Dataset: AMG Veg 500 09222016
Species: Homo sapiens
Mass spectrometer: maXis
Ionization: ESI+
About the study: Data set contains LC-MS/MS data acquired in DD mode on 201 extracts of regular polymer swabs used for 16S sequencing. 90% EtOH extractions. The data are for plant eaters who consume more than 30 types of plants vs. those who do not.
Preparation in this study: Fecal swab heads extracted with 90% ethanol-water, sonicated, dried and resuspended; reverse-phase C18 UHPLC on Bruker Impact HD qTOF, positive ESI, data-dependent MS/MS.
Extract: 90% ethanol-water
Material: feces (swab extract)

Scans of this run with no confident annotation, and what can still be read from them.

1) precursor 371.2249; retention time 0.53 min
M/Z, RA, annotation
87.044, 4.9, C4H7O2+
89.058, 100.0, C4H9O2+
95.084, 4.1, C7H11+
107.071, 4.8, 
107.084, 4.0, 
131.069, 6.6, C6H11O3+
133.085, 96.1, C6H13O3+
134.087, 11.5, 
147.068, 3.5, 
177.108, 29.8, 
221.132, 3.7, 
239.152, 3.3, 
283.163, 4.1, 
327.199, 6.2, C14H31O8+
353.219, 3.1, 
369.349, 4.4, 
371.228, 15.8, precursor
Result: Likely Octaethylene glycol, OCCOCCOCCOCCOCCOCCOCCOCCO (C16H34O9, [M+H]+). Class: Organooxygen compounds.
Candidates for C16H34O9 [M+H]+, with the chance of each: Octaethylene glycol, OCCOCCOCCOCCOCCOCCOCCOCCO 0.89 | none of these 0.11

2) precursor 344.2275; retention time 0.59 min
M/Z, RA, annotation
81.069, 4.1, C6H9+
89.058, 81.5, C4H9O2+
103.036, 4.8, 
105.032, 5.3, C7H5O+
108.076, 4.3, 
133.085, 68.3, C6H13O3+
143.005, 4.8, 
163.074, 12.1, C10H11O2+
163.106, 5.6, 
175.096, 3.7, 
177.110, 46.5, C8H17O4+
195.125, 3.7, 
211.999, 4.6, 
222.134, 4.0, 
239.146, 8.7, C10H23O6+
245.964, 4.2, 
246.143, 3.0, 
277.135, 3.1, 
283.181, 4.5, 
302.945, 4.6, 
308.372, 3.8, 
313.923, 4.0, 
319.227, 3.6, 
321.878, 4.0, 
327.102, 3.8, 
327.201, 100.0, 
328.203, 15.8, 
342.178, 4.8, 
Result: Ion formula C14H34NO8+; adduct and structure open. Class: Organooxygen compounds.

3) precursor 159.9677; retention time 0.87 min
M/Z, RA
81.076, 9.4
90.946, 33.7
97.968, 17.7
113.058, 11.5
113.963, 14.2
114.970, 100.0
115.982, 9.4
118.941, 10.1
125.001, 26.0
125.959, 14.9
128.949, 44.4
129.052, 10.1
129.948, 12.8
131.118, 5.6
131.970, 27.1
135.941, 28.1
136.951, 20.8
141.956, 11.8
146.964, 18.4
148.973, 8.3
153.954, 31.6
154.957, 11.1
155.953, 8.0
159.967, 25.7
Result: Likely inorganic or metal-containing ion.

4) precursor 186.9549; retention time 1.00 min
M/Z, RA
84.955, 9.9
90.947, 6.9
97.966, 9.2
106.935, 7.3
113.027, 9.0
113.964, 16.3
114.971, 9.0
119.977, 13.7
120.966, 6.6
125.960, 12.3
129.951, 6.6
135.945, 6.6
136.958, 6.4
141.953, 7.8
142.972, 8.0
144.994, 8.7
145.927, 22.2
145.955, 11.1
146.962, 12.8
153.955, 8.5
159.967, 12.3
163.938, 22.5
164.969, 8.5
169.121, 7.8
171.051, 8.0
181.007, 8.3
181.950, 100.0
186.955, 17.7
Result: Likely inorganic or metal-containing ion.

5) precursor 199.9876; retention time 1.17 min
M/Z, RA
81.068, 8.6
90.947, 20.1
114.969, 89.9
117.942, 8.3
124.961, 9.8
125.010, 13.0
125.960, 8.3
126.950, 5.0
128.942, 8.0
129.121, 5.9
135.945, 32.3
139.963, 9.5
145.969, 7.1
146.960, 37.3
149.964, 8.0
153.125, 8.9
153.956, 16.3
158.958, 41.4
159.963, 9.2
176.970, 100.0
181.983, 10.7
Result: Likely inorganic or metal-containing ion.

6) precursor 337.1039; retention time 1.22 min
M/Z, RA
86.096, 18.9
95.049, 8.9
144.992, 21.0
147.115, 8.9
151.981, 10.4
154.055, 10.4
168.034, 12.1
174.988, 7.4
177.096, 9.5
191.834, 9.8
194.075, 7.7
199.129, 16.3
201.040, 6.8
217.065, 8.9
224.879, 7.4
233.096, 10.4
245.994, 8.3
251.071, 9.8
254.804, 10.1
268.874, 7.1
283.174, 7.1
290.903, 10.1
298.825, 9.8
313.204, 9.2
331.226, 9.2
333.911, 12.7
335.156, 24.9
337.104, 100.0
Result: Not annotated.

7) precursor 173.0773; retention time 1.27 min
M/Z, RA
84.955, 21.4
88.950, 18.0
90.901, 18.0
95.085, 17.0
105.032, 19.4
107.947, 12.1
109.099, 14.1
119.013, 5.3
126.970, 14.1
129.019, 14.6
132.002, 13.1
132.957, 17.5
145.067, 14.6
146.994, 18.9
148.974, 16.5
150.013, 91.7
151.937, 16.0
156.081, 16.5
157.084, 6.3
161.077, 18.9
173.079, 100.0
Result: Not annotated.

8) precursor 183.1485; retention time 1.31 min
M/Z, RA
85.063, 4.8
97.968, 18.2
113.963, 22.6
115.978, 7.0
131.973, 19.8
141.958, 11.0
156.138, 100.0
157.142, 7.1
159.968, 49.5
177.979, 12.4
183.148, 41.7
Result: Tentative composition C10H19N2O+. A better scan would help confirm this.

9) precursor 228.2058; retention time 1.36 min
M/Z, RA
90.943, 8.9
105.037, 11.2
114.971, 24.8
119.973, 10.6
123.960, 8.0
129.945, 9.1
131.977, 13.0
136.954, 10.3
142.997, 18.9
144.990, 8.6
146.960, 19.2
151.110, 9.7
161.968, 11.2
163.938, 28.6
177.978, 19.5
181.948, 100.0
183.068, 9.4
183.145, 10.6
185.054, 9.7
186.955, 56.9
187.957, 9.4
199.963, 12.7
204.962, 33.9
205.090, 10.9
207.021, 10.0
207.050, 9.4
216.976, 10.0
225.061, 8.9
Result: Losses from the precursor: C2H7N to 183.145.

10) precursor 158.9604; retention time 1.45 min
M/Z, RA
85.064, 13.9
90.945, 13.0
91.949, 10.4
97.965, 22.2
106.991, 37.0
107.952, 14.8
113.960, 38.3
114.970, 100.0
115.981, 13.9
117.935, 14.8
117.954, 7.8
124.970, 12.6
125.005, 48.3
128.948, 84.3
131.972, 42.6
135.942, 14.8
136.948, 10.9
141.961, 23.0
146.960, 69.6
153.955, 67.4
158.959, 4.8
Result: Likely inorganic or metal-containing ion.

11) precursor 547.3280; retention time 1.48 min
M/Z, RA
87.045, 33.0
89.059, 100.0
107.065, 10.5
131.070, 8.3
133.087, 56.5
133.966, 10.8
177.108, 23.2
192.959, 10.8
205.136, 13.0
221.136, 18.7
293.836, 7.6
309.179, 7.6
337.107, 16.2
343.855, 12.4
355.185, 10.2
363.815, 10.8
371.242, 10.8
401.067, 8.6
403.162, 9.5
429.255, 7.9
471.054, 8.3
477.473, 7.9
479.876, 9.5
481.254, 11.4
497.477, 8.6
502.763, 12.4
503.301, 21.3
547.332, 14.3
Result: No annotation.

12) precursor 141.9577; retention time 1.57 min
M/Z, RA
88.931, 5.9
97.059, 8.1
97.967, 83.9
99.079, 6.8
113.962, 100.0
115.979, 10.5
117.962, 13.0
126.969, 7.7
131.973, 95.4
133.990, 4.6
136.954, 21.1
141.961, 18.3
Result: Likely inorganic or metal-containing ion.

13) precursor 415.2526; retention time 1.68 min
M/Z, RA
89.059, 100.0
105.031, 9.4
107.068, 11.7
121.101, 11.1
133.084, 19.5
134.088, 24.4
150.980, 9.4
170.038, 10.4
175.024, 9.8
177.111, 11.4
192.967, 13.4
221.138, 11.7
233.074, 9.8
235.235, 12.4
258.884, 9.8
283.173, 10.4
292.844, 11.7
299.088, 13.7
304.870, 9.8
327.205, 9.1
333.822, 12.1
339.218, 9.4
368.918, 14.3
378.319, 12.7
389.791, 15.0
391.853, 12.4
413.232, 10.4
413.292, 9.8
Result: [M+H]+ of C18H38O10; best candidate, uncertain: Nonaethylene glycol, OCCOCCOCCOCCOCCOCCOCCOCCOCCO.

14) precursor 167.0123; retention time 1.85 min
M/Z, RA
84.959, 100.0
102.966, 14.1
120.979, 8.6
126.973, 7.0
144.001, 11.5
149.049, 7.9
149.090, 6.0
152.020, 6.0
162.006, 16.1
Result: Likely inorganic or metal-containing ion.

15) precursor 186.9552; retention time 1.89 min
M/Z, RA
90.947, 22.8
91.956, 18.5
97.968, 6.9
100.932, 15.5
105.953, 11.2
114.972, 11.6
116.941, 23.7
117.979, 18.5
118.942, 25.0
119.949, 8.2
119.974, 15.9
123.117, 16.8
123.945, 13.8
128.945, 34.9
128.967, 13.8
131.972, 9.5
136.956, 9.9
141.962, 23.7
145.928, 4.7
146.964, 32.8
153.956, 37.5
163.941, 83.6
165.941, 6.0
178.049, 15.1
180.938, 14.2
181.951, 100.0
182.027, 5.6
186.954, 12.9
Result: Likely inorganic or metal-containing ion.

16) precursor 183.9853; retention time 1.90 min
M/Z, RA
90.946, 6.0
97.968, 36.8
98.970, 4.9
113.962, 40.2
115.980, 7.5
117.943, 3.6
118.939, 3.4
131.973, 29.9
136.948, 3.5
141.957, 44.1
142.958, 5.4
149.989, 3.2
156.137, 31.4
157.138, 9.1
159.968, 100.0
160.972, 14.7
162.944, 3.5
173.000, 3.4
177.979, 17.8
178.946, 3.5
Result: Likely inorganic or metal-containing ion.

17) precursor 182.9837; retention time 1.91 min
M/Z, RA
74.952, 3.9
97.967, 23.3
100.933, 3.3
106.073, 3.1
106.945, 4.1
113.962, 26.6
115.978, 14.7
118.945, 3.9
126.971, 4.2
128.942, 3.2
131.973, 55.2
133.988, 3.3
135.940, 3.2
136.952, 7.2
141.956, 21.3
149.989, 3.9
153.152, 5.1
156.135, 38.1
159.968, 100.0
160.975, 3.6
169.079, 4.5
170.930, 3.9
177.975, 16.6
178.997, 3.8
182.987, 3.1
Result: Likely inorganic or metal-containing ion.

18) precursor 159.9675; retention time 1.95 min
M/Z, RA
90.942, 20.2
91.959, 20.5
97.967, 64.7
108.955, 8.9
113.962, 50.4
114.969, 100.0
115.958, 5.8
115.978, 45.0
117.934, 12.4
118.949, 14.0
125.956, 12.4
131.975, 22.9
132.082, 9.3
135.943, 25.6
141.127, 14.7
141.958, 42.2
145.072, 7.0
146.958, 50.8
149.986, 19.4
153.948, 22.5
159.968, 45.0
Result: Likely inorganic or metal-containing ion.

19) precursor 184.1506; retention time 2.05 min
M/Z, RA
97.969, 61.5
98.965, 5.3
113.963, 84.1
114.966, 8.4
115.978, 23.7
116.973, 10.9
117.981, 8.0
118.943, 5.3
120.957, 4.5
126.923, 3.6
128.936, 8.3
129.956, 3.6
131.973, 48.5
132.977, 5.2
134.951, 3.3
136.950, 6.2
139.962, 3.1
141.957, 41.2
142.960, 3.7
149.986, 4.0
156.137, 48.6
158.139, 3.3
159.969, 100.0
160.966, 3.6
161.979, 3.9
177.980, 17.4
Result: Likely inorganic or metal-containing ion.
